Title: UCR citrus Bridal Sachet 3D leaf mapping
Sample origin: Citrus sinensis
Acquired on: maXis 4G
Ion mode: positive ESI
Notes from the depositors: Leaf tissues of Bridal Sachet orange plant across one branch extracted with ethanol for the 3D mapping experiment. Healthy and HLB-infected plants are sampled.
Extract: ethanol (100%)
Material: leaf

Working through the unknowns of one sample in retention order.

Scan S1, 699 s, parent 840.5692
89.0558 (747)
133.0816 (565)
147.0794 (419) C10H11O+
177.1118 (387) C8H17O4+
233.1910 (865) C16H25O+
277.2187 (656)
669.4321 (348)
823.5446 (1332) C42H79O15+
824.5529 (688)
840.5714 (9999) precursor
What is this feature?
Composition C42H82NO15+; not identified further. A better scan would help confirm this. Estimated probability 0.92.

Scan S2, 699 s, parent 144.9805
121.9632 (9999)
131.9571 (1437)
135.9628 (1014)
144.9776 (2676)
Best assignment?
Tentative composition C2H7ClO3P+. A better scan would help confirm this. Some main peaks are unassigned, so the spectrum may be mixed.

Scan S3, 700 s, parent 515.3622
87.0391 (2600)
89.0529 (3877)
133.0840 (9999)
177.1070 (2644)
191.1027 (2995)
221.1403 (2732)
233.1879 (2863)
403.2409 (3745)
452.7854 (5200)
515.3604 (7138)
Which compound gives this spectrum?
Tentative composition C28H51O8+. A better scan would help confirm this. Some main peaks are unassigned, so the spectrum may be mixed.

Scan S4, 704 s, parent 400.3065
89.0548 (1648)
93.0675 (507)
121.0604 (1282)
165.0895 (915) C10H13O2+
233.1932 (1056)
271.1519 (9999) C14H23O5+
272.1639 (817)
383.2813 (4069) C22H39O5+
384.2829 (1493)
400.3094 (831)
Identity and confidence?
Tentatively Triton X-45(n=4), CC(C)(C)CC(C)(C)c1ccc(OCCOCCOCCOCCO)cc1 (C22H38O5, [M+NH4]+). Class: Benzene and substituted derivatives. A better scan would help confirm this. Estimated probability 0.52.
Possible structures for C22H38O5 [M+NH4]+ (probability): 0.52 Triton X-45(n=4), CC(C)(C)CC(C)(C)c1ccc(OCCOCCOCCOCCO)cc1; 0.48 something else

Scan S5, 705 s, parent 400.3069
89.0558 (803)
113.1266 (690)
121.0620 (1844)
165.0927 (1543)
209.1138 (1417)
233.1881 (1431)
271.1535 (9999) C14H23O5+
272.1559 (1192)
383.2782 (4065) C22H39O5+
384.2859 (715)
Which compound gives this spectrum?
Tentatively Triton X-45(n=4), CC(C)(C)CC(C)(C)c1ccc(OCCOCCOCCOCCO)cc1 (C22H38O5, [M+NH4]+). Class: Benzene and substituted derivatives. A better scan would help confirm this. Estimated probability 0.52.
Possible structures for C22H38O5 [M+NH4]+ (probability): 0.52 Triton X-45(n=4), CC(C)(C)CC(C)(C)c1ccc(OCCOCCOCCOCCO)cc1; 0.48 something else

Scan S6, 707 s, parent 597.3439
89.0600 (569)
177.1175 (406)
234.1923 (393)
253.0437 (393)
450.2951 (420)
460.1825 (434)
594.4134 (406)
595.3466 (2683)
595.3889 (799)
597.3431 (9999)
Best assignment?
Tentative composition C30H54KO9+. This ion alone may not settle the call.

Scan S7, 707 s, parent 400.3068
89.0555 (521)
121.0626 (1861)
133.0851 (512)
165.0894 (1793) C10H13O2+
271.1545 (9999) C14H23O5+
272.1541 (512)
321.2408 (495) C20H33O3+
383.2837 (3808)
384.2748 (521) C21H38NO5+
400.3028 (435) precursor
Which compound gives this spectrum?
Tentatively Triton X-45(n=4), CC(C)(C)CC(C)(C)c1ccc(OCCOCCOCCOCCO)cc1 (C22H38O5, [M+NH4]+). A better scan would help confirm this. Estimated probability 0.65.
Possible structures for C22H38O5 [M+NH4]+ (probability): 0.65 Triton X-45(n=4), CC(C)(C)CC(C)(C)c1ccc(OCCOCCOCCOCCO)cc1; 0.35 something else

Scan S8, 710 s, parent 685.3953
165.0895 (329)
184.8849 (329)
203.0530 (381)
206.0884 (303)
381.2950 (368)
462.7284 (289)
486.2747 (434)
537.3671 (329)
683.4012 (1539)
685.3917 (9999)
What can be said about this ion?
Tentative composition C37H58NaO10+. A better scan would help confirm this.

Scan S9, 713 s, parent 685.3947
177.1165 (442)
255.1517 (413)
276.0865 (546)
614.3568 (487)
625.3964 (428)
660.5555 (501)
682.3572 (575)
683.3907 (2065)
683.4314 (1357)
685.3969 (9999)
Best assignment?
Tentative composition C37H58NaO10+. A better scan would help confirm this.

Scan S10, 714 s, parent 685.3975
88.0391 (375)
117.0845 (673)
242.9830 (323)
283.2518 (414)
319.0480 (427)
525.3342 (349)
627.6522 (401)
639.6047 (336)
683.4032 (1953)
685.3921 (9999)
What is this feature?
Tentative composition C37H58NaO10+. A better scan would help confirm this.

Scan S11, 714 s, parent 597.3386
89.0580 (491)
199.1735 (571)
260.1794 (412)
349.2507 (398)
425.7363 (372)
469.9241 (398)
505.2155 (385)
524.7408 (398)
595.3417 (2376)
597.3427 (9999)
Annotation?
Composition C30H54KO9+; not identified further. This ion alone may not settle the call.

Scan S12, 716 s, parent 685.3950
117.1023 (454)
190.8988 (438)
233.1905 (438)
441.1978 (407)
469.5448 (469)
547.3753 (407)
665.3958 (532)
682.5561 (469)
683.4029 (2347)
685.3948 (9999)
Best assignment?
Tentative composition C37H58NaO10+. A better scan would help confirm this.

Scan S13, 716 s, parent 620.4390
89.0552 (624)
121.0610 (312)
133.0832 (651)
177.1121 (388) C8H17O4+
233.1906 (735) C16H25O+
277.2168 (927) C18H29O2+
603.4111 (2807) C32H59O10+
604.4152 (1140)
605.4170 (292)
620.4385 (9999) precursor
Which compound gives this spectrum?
Tentatively Igepal CA, CC(C)(C)CC(C)(C)c1ccc(OCCOCCOCCOCCOCCOCCOCCOCCOCCO)cc1 (C32H58O10, [M+NH4]+). Class: Benzene and substituted derivatives. Estimated probability 0.60.
Possible structures for C32H58O10 [M+NH4]+ (probability): 0.60 Igepal CA, CC(C)(C)CC(C)(C)c1ccc(OCCOCCOCCOCCOCCOCCOCCOCCOCCO)cc1; 0.13 CCCCCCCCc1ccc(OCCOCCOCCOCCOCCOCCOCCOCCOCCO)cc1; 0.27 something else

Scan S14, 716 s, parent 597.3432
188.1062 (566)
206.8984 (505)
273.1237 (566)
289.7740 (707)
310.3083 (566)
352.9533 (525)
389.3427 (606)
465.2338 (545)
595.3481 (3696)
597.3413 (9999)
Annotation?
Composition C30H54KO9+; not identified further. This ion alone may not settle the call.

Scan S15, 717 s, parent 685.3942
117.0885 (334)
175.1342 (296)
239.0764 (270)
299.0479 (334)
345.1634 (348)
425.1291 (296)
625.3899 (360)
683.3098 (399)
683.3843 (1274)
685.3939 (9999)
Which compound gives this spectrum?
Tentative composition C37H58NaO10+. A better scan would help confirm this.

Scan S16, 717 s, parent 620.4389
89.0559 (578)
121.0615 (353)
133.0830 (853)
177.1108 (388) C8H17O4+
233.1904 (850) C16H25O+
277.2177 (947) C18H29O2+
491.2881 (316) C24H43O10+
603.4114 (2932) C32H59O10+
604.4160 (1000)
620.4390 (9999) precursor
Which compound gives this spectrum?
Tentatively Igepal CA, CC(C)(C)CC(C)(C)c1ccc(OCCOCCOCCOCCOCCOCCOCCOCCOCCO)cc1 (C32H58O10, [M+NH4]+). Class: Benzene and substituted derivatives. Estimated probability 0.59.
Possible structures for C32H58O10 [M+NH4]+ (probability): 0.59 Igepal CA, CC(C)(C)CC(C)(C)c1ccc(OCCOCCOCCOCCOCCOCCOCCOCCOCCO)cc1; 0.13 CCCCCCCCc1ccc(OCCOCCOCCOCCOCCOCCOCCOCCOCCO)cc1; 0.28 something else

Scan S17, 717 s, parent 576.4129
89.0560 (600)
121.0612 (335)
133.0837 (995)
177.1116 (363) C8H17O4+ from *CCOCCOCCOCCO
233.1902 (1078) C16H25O+ from *CCOc1ccc(C(C)(C)CC(C)(C)C)cc1
277.2169 (807) C18H29O2+ from *CCOCCOc1ccc(C(C)(C)CC(C)(C)C)cc1
447.2578 (609) C22H39O9+ from *c1ccc(OCCOCCOCCOCCOCCOCCOCCOCCO)cc1
559.3856 (3947) C30H55O9+
560.3897 (1042)
576.4130 (9999) precursor
What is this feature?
Likely Anapoe-X-114, CC(C)(C)CC(C)(C)c1ccc(OCCOCCOCCOCCOCCOCCOCCOCCO)cc1 (C30H54O9, [M+NH4]+). Class: Benzene and substituted derivatives. Estimated probability 0.75.
Possible structures for C30H54O9 [M+NH4]+ (probability): 0.75 Anapoe-X-114, CC(C)(C)CC(C)(C)c1ccc(OCCOCCOCCOCCOCCOCCOCCOCCO)cc1; 0.04 CCCCCCCCc1ccc(OCCOCCOCCOCCOCCOCCOCCOCCO)cc1; 0.21 something else

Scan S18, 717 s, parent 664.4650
89.0555 (857)
133.0830 (935)
147.0775 (348)
177.1110 (432) C8H17O4+
233.1904 (1313) C16H25O+
277.2147 (806) C18H29O2+
278.2195 (343)
647.4387 (2199) C34H63O11+
648.4387 (887)
664.4639 (9999) precursor
What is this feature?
Tentatively Oxtoxynol-10, CC(C)(C)CC(C)(C)c1ccc(OCCOCCOCCOCCOCCOCCOCCOCCOCCOCCO)cc1 (C34H62O11, [M+NH4]+). Class: Benzene and substituted derivatives. Estimated probability 0.59.
Possible structures for C34H62O11 [M+NH4]+ (probability): 0.59 Oxtoxynol-10, CC(C)(C)CC(C)(C)c1ccc(OCCOCCOCCOCCOCCOCCOCCOCCOCCOCCO)cc1; 0.10 CCCCCCCCc1ccc(OCCOCCOCCOCCOCCOCCOCCOCCOCCOCCO)cc1; 0.04 CCCCCC(C)(C)c1ccc(OCCOCCOCCOCCOCCOCCOCCOCCOCCOCCO)cc1; 0.27 something else

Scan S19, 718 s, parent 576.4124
89.0555 (928)
121.0618 (509)
133.0830 (1178)
177.1114 (863) C8H17O4+ from *CCOCCOCCOCCO
233.1903 (1346) C16H25O+ from *CCOc1ccc(C(C)(C)CC(C)(C)C)cc1
277.2163 (1498) C18H29O2+ from *CCOCCOc1ccc(C(C)(C)CC(C)(C)C)cc1
447.2589 (693) C22H39O9+ from *c1ccc(OCCOCCOCCOCCOCCOCCOCCOCCO)cc1
559.3849 (3857) C30H55O9+
560.3875 (1417)
576.4121 (9999) precursor
Identity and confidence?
Likely Anapoe-X-114, CC(C)(C)CC(C)(C)c1ccc(OCCOCCOCCOCCOCCOCCOCCOCCO)cc1 (C30H54O9, [M+NH4]+). Class: Benzene and substituted derivatives. Estimated probability 0.75.
Possible structures for C30H54O9 [M+NH4]+ (probability): 0.75 Anapoe-X-114, CC(C)(C)CC(C)(C)c1ccc(OCCOCCOCCOCCOCCOCCOCCOCCO)cc1; 0.04 CCCCCCCCc1ccc(OCCOCCOCCOCCOCCOCCOCCOCCO)cc1; 0.21 something else

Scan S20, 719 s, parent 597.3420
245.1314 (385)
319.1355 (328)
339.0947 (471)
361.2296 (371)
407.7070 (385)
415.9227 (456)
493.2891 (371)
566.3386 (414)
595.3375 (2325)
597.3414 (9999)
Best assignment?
Composition C30H54KO9+; not identified further. This ion alone may not settle the call.

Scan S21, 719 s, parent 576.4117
89.0552 (493)
121.0626 (373)
133.0829 (901)
177.1109 (496) C8H17O4+ from *CCOCCOCCOCCO
233.1904 (972) C16H25O+ from *CCOc1ccc(C(C)(C)CC(C)(C)C)cc1
277.2164 (984) C18H29O2+ from *CCOCCOc1ccc(C(C)(C)CC(C)(C)C)cc1
447.2601 (564) C22H39O9+ from *c1ccc(OCCOCCOCCOCCOCCOCCOCCOCCO)cc1
559.3853 (4262) C30H55O9+
560.3875 (1246)
576.4124 (9999) precursor
What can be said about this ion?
Likely Anapoe-X-114, CC(C)(C)CC(C)(C)c1ccc(OCCOCCOCCOCCOCCOCCOCCOCCO)cc1 (C30H54O9, [M+NH4]+). Class: Benzene and substituted derivatives. Estimated probability 0.75.
Possible structures for C30H54O9 [M+NH4]+ (probability): 0.75 Anapoe-X-114, CC(C)(C)CC(C)(C)c1ccc(OCCOCCOCCOCCOCCOCCOCCOCCO)cc1; 0.04 CCCCCCCCc1ccc(OCCOCCOCCOCCOCCOCCOCCOCCO)cc1; 0.21 something else

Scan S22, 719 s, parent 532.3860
89.0553 (984)
121.0618 (765)
133.0826 (1566)
165.0896 (887) C10H13O2+
233.1907 (1716) C16H25O+ from *CCOc1ccc(C(C)(C)CC(C)(C)C)cc1
277.2169 (1272) C18H29O2+ from *CCOCCOc1ccc(C(C)(C)CC(C)(C)C)cc1
403.2360 (1444)
515.3588 (6738) C28H51O8+
516.3620 (2005)
532.3856 (9999) precursor
What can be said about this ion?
Likely CC(C)(C)CC(C)(C)c1ccc(OCCOCCOCCOCCOCCOCCOCCO)cc1 (C28H50O8, [M+NH4]+). Class: Benzene and substituted derivatives. Estimated probability 0.76.
Possible structures for C28H50O8 [M+NH4]+ (probability): 0.76 CC(C)(C)CC(C)(C)c1ccc(OCCOCCOCCOCCOCCOCCOCCO)cc1; 0.04 CCCCCC(C)(C)c1ccc(OCCOCCOCCOCCOCCOCCOCCO)cc1; 0.20 something else

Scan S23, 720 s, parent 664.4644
89.0555 (753)
121.0622 (244)
133.0824 (1113)
147.0784 (275) C10H11O+
177.1118 (403) C8H17O4+
233.1889 (1135) C16H25O+
277.2161 (865) C18H29O2+
647.4393 (2237) C34H63O11+
648.4384 (1017)
664.4631 (9999)
Which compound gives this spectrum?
Tentatively Oxtoxynol-10, CC(C)(C)CC(C)(C)c1ccc(OCCOCCOCCOCCOCCOCCOCCOCCOCCOCCO)cc1 (C34H62O11, [M+NH4]+). Class: Benzene and substituted derivatives. Estimated probability 0.59.
Possible structures for C34H62O11 [M+NH4]+ (probability): 0.59 Oxtoxynol-10, CC(C)(C)CC(C)(C)c1ccc(OCCOCCOCCOCCOCCOCCOCCOCCOCCOCCO)cc1; 0.10 CCCCCCCCc1ccc(OCCOCCOCCOCCOCCOCCOCCOCCOCCOCCO)cc1; 0.04 CCCCCC(C)(C)c1ccc(OCCOCCOCCOCCOCCOCCOCCOCCOCCOCCO)cc1; 0.27 something else

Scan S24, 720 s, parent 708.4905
89.0551 (1182)
121.0622 (483)
133.0842 (923) C6H13O3+
177.1104 (436) C8H17O4+
233.1902 (1295) C16H25O+
277.2173 (1683) C18H29O2+
278.2208 (419)
691.4622 (1891) C36H67O12+
692.4644 (806)
708.4894 (9999) precursor
Which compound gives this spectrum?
Tentatively Octoxynol-11, CC(C)(C)CC(C)(C)c1ccc(OCCOCCOCCOCCOCCOCCOCCOCCOCCOCCOCCO)cc1 (C36H66O12, [M+NH4]+). Estimated probability 0.51.
Possible structures for C36H66O12 [M+NH4]+ (probability): 0.51 Octoxynol-11, CC(C)(C)CC(C)(C)c1ccc(OCCOCCOCCOCCOCCOCCOCCOCCOCCOCCOCCO)cc1; 0.11 CCCCCCCCc1ccc(OCCOCCOCCOCCOCCOCCOCCOCCOCCOCCOCCO)cc1; 0.38 something else

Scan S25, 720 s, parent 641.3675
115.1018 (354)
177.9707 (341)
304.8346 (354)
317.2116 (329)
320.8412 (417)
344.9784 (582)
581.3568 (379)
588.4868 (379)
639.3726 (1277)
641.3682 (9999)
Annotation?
Composition C32H58KO10+; not identified further. This ion alone may not settle the call.

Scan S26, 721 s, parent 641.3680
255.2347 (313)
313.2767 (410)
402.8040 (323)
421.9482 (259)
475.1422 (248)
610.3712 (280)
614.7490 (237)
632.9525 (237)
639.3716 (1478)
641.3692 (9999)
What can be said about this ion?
Composition C32H58KO10+; not identified further. This ion alone may not settle the call.

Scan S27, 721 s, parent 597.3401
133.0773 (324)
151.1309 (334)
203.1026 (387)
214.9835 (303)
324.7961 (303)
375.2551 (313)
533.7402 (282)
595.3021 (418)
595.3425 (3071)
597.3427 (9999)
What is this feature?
Composition C30H54KO9+; not identified further. This ion alone may not settle the call.

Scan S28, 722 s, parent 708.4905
89.0557 (1025)
121.0623 (495)
133.0830 (1096)
165.0863 (380)
177.1101 (322) C8H17O4+
233.1902 (1032) C16H25O+
277.2149 (768) C18H29O2+
691.4626 (1738) C36H67O12+
692.4653 (624)
708.4907 (9999) precursor
Annotation?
Tentatively Octoxynol-11, CC(C)(C)CC(C)(C)c1ccc(OCCOCCOCCOCCOCCOCCOCCOCCOCCOCCOCCO)cc1 (C36H66O12, [M+NH4]+). Estimated probability 0.51.
Possible structures for C36H66O12 [M+NH4]+ (probability): 0.51 Octoxynol-11, CC(C)(C)CC(C)(C)c1ccc(OCCOCCOCCOCCOCCOCCOCCOCCOCCOCCOCCO)cc1; 0.11 CCCCCCCCc1ccc(OCCOCCOCCOCCOCCOCCOCCOCCOCCOCCOCCO)cc1; 0.38 something else

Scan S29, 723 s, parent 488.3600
89.0546 (1043)
133.0843 (1224)
165.0882 (838)
233.1896 (934) C16H25O+ from *CCOc1ccc(C(C)(C)CC(C)(C)C)cc1
277.2180 (1216)
359.2072 (3659) C18H31O7+ from *c1ccc(OCCOCCOCCOCCOCCOCCO)cc1
360.2120 (925)
471.3327 (9999) C26H47O7+
472.3379 (2445)
488.3594 (6996) precursor
Best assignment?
Likely CC(C)(C)CC(C)(C)c1ccc(OCCOCCOCCOCCOCCOCCO)cc1 (C26H46O7, [M+NH4]+). Class: Benzene and substituted derivatives. Estimated probability 0.76.
Possible structures for C26H46O7 [M+NH4]+ (probability): 0.76 CC(C)(C)CC(C)(C)c1ccc(OCCOCCOCCOCCOCCOCCO)cc1; 0.24 something else

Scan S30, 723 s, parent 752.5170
89.0552 (658)
121.0615 (536)
133.0824 (1114)
177.1130 (387) C8H17O4+
233.1893 (1205) C16H25O+
234.1936 (552)
277.2161 (1106) C18H29O2+
735.4904 (1566) C38H71O13+
736.4917 (590)
752.5161 (9999) precursor
Best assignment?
C38H74NO13+; most likely C38H70O13 as [M+NH4]+. No structure assigned. Estimated probability 0.84.
Possible structures for C38H70O13 [M+NH4]+ (probability): 0.51 CC(C)(C)CC(C)(C)c1ccc(OCCOCCOCCOCCOCCOCCOCCOCCOCCOCCOCCOCCO)cc1; 0.15 CCCCCCCCc1ccc(OCCOCCOCCOCCOCCOCCOCCOCCOCCOCCOCCOCCO)cc1; 0.34 something else

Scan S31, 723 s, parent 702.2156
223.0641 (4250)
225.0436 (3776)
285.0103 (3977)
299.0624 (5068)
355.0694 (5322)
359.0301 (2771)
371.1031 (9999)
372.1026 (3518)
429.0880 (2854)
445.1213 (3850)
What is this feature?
Likely siloxane background ion. Estimated probability 0.95.

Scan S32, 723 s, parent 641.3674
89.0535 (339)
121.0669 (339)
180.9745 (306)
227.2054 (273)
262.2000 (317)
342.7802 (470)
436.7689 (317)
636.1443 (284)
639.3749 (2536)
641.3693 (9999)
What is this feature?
Tentative composition C32H58KO10+. This ion alone may not settle the call.

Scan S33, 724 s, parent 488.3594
89.0550 (633)
133.0833 (1306)
165.0897 (839) C10H13O2+
233.1911 (757) C16H25O+ from *CCOc1ccc(C(C)(C)CC(C)(C)C)cc1
277.2146 (857)
359.2065 (4299) C18H31O7+ from *c1ccc(OCCOCCOCCOCCOCCOCCO)cc1
360.2104 (732)
471.3332 (9999) C26H47O7+
472.3354 (2416)
488.3603 (6996) precursor
What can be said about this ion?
Likely CC(C)(C)CC(C)(C)c1ccc(OCCOCCOCCOCCOCCOCCO)cc1 (C26H46O7, [M+NH4]+). Estimated probability 0.76.
Possible structures for C26H46O7 [M+NH4]+ (probability): 0.76 CC(C)(C)CC(C)(C)c1ccc(OCCOCCOCCOCCOCCOCCO)cc1; 0.24 something else

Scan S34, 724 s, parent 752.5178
89.0557 (966)
133.0830 (1522)
165.0880 (340)
177.1126 (421) C8H17O4+
233.1900 (1874) C16H25O+
259.2009 (265)
277.2166 (1328) C18H29O2+
735.4886 (1363) C38H71O13+
736.4880 (452) C37H70NO13+
752.5179 (9999) precursor
What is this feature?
Tentative composition C38H74NO13+. Estimated probability 0.89.
